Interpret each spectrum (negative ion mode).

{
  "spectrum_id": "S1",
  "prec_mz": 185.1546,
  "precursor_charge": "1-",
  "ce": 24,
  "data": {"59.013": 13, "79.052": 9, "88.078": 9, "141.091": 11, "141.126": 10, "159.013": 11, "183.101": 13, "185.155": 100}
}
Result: Likely formula C11H22O2 ([M-H]-, ion C11H21O2-). The spectrum may be mixed. Retention time: 200 s.

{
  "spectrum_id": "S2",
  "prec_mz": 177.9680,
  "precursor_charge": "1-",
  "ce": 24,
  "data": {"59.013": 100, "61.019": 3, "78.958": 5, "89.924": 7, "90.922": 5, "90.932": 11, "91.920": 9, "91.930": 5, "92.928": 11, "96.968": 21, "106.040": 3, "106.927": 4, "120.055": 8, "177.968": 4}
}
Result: Reads as inorganic or metal-containing ion. Retention time: 207 s.

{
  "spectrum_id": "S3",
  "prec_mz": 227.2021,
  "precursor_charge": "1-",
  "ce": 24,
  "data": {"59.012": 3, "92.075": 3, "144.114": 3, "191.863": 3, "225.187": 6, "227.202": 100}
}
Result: Composition C14H27O2-; not identified further. Retention time: 202 s.

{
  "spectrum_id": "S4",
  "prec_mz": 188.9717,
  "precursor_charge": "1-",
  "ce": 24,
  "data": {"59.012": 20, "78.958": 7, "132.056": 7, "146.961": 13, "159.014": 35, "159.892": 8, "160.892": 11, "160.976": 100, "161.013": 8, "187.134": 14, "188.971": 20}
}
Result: Losses from the precursor: CO to 160.976, C2H2O to 146.961. Retention time: 201 s.

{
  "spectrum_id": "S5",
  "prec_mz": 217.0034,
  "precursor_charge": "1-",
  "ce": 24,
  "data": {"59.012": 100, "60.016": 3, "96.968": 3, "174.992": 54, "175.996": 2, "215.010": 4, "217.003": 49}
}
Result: Losses from the precursor: C2H2O to 174.992. Formula candidates: C5H5N4O4S- (score 0.55, explains 71%); C4H11O6P2- (score 0.41, explains 71%). The first would be C5H6N4O4S as [M-H]-. Retention time: 209 s.

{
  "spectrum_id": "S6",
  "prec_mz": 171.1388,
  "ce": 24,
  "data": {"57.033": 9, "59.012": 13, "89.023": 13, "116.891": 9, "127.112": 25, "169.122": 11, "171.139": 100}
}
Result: Composition C10H19O2-; not identified further. A better scan would help confirm this. The spectrum may be mixed. Retention time: 205 s.

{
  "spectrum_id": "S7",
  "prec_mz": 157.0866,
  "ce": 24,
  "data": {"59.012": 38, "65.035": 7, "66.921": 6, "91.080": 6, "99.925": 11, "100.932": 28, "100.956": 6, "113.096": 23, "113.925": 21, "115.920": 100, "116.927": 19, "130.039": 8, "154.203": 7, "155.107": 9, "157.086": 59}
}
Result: Unassigned. The spectrum may be mixed. Retention time: 209 s.

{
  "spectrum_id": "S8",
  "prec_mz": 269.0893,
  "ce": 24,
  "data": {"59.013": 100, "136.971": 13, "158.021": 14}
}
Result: Best ion formula, uncertain: C10H13N4O5-. The spectrum may be mixed. Retention time: 209 s.
Annotated peaks: 158.021 C4H4N3O4-

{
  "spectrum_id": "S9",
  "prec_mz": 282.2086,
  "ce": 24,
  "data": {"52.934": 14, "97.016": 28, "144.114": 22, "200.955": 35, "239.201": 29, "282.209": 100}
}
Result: Composition C16H28NO3-; not identified further. A better scan would help confirm this. Retention time: 202 s.

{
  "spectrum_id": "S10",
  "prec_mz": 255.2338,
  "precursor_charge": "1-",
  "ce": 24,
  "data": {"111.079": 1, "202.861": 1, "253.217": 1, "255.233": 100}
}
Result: Best ion formula, uncertain: C16H31O2-. Retention time: 208 s.

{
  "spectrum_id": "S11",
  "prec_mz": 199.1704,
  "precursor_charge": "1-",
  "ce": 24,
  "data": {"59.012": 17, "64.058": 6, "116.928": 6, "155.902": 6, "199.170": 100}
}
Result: Best ion formula, uncertain: C12H23O2-. Retention time: 207 s.

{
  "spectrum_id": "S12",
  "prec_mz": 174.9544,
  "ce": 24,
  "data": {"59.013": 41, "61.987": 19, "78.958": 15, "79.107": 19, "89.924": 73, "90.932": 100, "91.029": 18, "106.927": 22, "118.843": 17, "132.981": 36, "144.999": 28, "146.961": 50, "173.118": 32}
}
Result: Reads as inorganic or metal-containing ion. Retention time: 205 s.

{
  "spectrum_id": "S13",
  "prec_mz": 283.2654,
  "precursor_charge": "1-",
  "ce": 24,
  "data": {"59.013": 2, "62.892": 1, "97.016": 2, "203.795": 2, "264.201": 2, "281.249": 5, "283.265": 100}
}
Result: Likely formula C18H36O2 ([M-H]-, ion C18H35O2-). Retention time: 204 s.

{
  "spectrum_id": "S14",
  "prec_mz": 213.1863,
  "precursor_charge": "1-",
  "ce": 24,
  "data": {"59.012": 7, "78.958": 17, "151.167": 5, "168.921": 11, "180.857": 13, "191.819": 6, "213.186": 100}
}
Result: Best ion formula, uncertain: C13H25O2-. Retention time: 200 s.

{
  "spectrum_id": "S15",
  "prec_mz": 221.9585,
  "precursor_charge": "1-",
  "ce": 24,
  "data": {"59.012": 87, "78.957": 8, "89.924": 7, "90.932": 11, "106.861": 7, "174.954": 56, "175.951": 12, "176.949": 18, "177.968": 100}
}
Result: Reads as inorganic or metal-containing ion. Retention time: 200 s.

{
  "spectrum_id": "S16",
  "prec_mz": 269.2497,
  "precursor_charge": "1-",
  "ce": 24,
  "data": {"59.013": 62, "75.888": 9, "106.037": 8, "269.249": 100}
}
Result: Composition C17H33O2-; not identified further. A better scan would help confirm this. The spectrum may be mixed. Retention time: 206 s.
Annotated peaks: 59.013 C2H3O2-; 269.249 C17H33O2- precursor

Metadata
Organism or sample type: Homo sapiens
MS platform: Thermo Q Exactive Orbitrap
Run details: strain: mobilized peripheral blood CD34+ cells; material: cultured cells; group: mPB-CD34+; chromatography: Reversed phase; ACQUITY UPLC HSS T3 (150 x 2.1mm,1.8um)
Title: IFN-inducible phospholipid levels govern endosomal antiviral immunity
